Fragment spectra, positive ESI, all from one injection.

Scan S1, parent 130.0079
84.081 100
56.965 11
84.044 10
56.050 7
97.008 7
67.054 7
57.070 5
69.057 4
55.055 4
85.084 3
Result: Reads as inorganic or metal-containing ion. This scan alone may not settle the call. It comes off at 1.6 min.

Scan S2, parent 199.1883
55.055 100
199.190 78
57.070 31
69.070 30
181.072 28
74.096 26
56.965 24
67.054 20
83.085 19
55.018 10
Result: Small ions: 74.096 C4H12N+. Formula: undetermined. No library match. It comes off at 1.6 min.

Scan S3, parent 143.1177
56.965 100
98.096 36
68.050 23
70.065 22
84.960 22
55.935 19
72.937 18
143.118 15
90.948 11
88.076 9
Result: Ion formula probably C7H15N2O+. May be an in-source fragment. Much of the strong signal is not assigned to this ion. It comes off at 1.6 min.

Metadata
Source: Homo sapiens
Acquired on: Q Exactive
Clinical group: first episode psychosis
Material: plasma
Study: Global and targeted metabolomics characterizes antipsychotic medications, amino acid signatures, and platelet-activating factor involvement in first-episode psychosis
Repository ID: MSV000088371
